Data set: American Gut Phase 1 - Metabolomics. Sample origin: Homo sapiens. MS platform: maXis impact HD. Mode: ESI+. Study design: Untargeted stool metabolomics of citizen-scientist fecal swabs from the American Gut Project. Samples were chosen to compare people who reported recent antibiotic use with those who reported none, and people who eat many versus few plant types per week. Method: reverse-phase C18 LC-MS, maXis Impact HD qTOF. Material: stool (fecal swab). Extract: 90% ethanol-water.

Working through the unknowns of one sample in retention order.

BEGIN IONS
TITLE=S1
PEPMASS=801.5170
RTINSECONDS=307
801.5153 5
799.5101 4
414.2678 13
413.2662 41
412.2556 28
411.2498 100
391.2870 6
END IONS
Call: Best ion formula, uncertain: C48H72NaO8+. What was isolated is the M+2 isotope of that ion.

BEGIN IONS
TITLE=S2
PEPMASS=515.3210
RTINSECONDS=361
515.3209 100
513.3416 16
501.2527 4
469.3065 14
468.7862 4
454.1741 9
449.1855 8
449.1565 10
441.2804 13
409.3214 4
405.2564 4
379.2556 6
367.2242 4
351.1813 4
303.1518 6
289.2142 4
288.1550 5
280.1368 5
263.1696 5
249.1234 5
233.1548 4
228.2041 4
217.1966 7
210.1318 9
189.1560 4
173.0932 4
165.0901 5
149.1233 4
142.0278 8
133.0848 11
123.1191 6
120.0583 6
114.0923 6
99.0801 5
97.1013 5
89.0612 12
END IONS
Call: Small ions: 97.1013 C7H13+. No formula scored well. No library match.

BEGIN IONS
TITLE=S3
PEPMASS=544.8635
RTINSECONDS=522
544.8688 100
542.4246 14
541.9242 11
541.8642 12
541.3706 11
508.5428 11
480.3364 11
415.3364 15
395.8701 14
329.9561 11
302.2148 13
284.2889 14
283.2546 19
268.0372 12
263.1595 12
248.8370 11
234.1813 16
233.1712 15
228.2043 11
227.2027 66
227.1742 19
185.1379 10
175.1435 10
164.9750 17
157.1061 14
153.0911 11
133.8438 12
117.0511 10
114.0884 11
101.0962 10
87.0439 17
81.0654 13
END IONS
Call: Small ions: 101.0962 C6H13O+, 87.0439 C4H7O2+. No formula scored well. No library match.

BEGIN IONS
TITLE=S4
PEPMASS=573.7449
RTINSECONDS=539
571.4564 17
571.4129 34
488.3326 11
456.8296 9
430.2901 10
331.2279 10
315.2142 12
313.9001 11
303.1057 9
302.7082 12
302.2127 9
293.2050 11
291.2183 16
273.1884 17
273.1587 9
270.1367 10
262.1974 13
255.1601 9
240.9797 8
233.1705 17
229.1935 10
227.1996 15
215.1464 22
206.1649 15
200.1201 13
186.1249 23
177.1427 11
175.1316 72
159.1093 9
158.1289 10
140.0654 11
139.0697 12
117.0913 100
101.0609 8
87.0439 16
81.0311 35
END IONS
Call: Small ions: 117.0913 C6H13O2+, 87.0439 C4H7O2+. No formula scored well. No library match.

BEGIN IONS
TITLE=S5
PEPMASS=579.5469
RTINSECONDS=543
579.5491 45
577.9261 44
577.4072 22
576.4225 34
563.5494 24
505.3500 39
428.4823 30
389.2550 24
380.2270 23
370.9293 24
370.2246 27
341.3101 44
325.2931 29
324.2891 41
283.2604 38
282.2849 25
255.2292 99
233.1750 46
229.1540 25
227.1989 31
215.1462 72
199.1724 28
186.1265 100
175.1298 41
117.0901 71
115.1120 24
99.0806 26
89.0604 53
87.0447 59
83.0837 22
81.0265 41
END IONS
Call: Small ions: 115.1120 C7H15O+, 99.0806 C6H11O+, 89.0604 C4H9O2+, 87.0447 C4H7O2+. Often a marker: 89.0604 (polyethylene glycol unit); isomers are possible. No formula scored well. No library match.

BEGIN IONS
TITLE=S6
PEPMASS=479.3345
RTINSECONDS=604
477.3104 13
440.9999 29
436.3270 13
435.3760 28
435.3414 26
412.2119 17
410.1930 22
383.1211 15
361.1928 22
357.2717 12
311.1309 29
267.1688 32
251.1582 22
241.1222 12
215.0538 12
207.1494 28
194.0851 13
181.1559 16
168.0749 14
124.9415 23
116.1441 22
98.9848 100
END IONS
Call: Mass differences fit HNCO to 436.3270. Small ions: 116.1441 C7H18N+. No formula scored well. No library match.
